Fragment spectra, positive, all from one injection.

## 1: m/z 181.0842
peaks = [(105.0314, 538), (123.0444, 999, "C7H7O2+ (C3H6O lost)"), (139.9662, 117), (141.9488, 67), (159.9690, 117), (163.0718, 167), (164.0810, 99), (181.0882, 994, "C10H13O3+ precursor")]
Interpretation: Ion C10H13O3+, likely [M+H]+ of C10H12O3; structure open. This scan alone may not settle the call. RT 209 s.
Chance of each structure for C10H12O3 [M+H]+: 2-hydroxypropyl benzoate, CC(O)COC(=O)c1ccccc1 10%; 3-hydroxypropyl benzoate, O=C(OCCCO)c1ccccc1 6%; not listed 84%

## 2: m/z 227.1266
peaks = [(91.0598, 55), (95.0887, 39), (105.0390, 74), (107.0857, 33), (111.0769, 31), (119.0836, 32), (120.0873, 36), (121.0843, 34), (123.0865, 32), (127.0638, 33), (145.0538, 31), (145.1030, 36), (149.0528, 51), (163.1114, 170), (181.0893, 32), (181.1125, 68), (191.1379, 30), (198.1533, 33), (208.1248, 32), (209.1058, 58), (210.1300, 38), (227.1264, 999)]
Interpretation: Ion formula C12H19O4+; adduct and structure open. This scan alone may not settle the call. RT 220 s.

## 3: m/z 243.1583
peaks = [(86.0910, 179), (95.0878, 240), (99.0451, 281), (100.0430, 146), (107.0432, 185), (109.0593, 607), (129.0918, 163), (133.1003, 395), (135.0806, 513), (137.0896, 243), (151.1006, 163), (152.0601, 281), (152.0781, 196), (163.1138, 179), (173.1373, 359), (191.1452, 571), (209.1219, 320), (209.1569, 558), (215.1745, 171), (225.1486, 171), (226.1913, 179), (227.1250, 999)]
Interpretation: Tentative composition C13H23O4+. This scan alone may not settle the call. Some main peaks are unassigned, so the spectrum may be mixed. RT 221 s.

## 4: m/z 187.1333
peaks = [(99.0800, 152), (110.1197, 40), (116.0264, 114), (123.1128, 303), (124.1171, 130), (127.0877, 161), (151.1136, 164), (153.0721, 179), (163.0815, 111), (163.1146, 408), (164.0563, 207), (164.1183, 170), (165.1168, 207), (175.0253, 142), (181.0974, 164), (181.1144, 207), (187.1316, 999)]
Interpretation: Ion formula C10H19O3+; adduct and structure open. This scan alone may not settle the call. Some main peaks are unassigned, so the spectrum may be mixed. RT 212 s.

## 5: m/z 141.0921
peaks = [(95.0673, 163), (95.0848, 999, "C7H11+ (CH2O2 lost)"), (96.0901, 156), (105.0300, 220), (123.0063, 201), (123.0807, 198, "C8H11O+ (H2O lost)"), (125.0914, 311), (141.0910, 517, "C8H13O2+ precursor")]
Interpretation: Ion C8H13O2+, likely [M+H]+ of C8H12O2; structure open. This scan alone may not settle the call. RT 216 s.

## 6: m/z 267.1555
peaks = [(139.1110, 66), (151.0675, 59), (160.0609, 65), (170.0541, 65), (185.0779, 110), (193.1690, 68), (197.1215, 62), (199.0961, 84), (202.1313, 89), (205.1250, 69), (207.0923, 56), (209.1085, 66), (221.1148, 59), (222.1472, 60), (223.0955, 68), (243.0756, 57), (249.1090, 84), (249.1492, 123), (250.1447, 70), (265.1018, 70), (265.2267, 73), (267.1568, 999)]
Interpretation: Tentative composition C15H23O4+. This scan alone may not settle the call. RT 213 s.

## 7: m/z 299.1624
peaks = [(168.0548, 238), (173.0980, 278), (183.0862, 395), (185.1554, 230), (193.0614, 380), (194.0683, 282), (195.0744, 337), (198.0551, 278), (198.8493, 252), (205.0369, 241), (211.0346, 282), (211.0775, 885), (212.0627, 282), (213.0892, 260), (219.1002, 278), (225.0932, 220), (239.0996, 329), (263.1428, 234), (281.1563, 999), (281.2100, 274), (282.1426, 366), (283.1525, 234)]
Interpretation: Tentative composition C17H24NaO3+. This ion alone may not settle the call. Some main peaks are unassigned, so the spectrum may be mixed. RT 218 s.

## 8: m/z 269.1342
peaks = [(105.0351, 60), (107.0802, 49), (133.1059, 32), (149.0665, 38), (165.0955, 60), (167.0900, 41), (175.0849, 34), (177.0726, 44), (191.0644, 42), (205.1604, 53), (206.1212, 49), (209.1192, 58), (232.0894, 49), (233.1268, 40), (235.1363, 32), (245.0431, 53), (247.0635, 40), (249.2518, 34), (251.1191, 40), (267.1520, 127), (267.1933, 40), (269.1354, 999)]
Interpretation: Ion formula C12H22NaO5+; adduct and structure open. This ion alone may not settle the call. RT 209 s.

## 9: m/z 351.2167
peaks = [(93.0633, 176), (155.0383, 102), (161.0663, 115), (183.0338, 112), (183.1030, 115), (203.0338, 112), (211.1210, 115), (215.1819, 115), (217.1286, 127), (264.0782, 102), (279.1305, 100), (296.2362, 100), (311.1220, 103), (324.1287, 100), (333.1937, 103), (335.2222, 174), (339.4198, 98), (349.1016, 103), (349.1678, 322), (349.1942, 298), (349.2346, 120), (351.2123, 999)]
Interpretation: Tentative composition C18H32NaO5+. This scan alone may not settle the call. Some main peaks are unassigned, so the spectrum may be mixed. RT 220 s.

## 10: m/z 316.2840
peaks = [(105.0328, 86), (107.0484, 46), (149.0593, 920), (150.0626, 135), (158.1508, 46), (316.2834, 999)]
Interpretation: Tentative composition C18H38NO3+. This scan alone may not settle the call. RT 222 s.

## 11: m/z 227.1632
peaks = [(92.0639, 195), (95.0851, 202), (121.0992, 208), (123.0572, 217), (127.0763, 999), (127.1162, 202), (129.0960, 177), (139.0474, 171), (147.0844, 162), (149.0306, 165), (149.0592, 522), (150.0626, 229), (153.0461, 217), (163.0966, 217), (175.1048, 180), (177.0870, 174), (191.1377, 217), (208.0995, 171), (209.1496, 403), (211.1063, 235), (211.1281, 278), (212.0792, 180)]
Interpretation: Tentative composition C13H23O3+. Some main peaks are unassigned, so the spectrum may be mixed. RT 208 s.

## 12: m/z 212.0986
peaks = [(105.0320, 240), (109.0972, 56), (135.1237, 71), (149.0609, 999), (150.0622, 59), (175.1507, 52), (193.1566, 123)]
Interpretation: Tentatively 2-(2-Hydroxyethoxy)ethyl benzoate, O=C(OCCOCCO)c1ccccc1 (C11H14O4, [M+H]+). The selected precursor is its M+1 isotope peak. RT 217 s.

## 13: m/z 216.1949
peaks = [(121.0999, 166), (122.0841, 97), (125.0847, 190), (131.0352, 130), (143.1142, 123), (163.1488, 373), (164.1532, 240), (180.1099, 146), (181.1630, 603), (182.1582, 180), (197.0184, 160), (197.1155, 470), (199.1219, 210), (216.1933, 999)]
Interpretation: Tentative composition C12H26NO2+. RT 219 s.

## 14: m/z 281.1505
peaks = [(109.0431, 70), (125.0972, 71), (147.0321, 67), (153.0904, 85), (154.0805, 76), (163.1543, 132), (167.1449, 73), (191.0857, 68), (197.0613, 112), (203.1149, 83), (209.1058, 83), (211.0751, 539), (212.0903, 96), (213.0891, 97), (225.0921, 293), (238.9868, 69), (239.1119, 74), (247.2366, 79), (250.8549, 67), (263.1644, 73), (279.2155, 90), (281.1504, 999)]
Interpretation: Tentative composition C19H21O2+. This scan alone may not settle the call. RT 217 s.

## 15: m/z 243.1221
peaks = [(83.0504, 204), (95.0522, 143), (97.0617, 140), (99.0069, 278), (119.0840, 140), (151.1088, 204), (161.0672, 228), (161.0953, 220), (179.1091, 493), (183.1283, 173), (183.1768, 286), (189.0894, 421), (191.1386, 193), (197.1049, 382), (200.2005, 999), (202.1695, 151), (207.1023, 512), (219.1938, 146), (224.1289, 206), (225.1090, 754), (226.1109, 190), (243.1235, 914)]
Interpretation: Tentative composition C12H19O5+. Some main peaks are unassigned, so the spectrum may be mixed. RT 210 s.

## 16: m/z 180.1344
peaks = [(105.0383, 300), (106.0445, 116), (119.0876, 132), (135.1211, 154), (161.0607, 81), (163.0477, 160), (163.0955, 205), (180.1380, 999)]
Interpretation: Tentative composition C9H19NNaO+. This ion alone may not settle the call. RT 221 s.

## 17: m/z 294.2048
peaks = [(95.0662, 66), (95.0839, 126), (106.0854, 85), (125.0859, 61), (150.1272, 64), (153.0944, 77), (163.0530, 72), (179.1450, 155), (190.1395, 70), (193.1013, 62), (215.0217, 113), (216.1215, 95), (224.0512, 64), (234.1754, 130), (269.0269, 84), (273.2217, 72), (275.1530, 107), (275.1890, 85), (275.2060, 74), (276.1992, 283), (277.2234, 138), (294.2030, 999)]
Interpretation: Tentative composition C17H28NO3+. This scan alone may not settle the call. RT 214 s.

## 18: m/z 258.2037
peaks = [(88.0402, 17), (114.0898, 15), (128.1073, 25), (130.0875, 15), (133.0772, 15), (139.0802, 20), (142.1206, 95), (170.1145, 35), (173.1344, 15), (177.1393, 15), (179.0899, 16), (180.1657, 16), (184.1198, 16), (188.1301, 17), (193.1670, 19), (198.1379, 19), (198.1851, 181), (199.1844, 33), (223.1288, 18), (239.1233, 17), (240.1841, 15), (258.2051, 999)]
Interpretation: Tentative composition C14H28NO3+. This scan alone may not settle the call. RT 214 s.

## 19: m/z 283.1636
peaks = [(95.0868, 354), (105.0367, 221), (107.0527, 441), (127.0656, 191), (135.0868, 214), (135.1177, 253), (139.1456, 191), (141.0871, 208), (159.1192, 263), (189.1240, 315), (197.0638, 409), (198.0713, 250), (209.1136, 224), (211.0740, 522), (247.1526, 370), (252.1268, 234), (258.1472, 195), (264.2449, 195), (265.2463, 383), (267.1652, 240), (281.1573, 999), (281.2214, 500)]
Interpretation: Low-mass fragments fit 135.1177 C10H15+, 95.0868 C7H11+. RT 217 s.

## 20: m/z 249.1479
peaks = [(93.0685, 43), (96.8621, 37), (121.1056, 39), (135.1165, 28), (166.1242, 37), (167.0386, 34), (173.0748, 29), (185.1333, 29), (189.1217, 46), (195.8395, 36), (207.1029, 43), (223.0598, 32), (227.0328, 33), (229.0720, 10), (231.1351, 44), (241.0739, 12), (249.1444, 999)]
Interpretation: Mass differences fit C3H6 to 207.1029, CH2O2 + H2O to 185.1333. RT 211 s.

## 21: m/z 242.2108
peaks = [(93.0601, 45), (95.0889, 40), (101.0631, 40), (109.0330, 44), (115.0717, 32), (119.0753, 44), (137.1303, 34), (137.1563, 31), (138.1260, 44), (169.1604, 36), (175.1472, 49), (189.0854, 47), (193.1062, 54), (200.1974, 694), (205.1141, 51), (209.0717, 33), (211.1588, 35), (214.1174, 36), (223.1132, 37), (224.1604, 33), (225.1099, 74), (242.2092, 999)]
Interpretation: Tentative composition C14H28NO2+. RT 212 s.

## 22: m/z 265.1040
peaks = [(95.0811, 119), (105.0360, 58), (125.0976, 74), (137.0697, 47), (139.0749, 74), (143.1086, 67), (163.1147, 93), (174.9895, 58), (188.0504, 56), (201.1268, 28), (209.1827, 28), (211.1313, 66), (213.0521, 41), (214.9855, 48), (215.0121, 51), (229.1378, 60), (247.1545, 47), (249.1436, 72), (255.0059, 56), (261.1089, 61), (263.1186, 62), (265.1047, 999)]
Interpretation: Tentative composition C12H18NaO5+. This ion alone may not settle the call. RT 211 s.

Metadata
Species: Homo sapiens
Instrument: maXis
Extract: 80% methanol
Material: skin swab
Clinical group: deceased
Method: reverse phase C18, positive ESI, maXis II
Treatment: decomposition of donor body outdoors
Title: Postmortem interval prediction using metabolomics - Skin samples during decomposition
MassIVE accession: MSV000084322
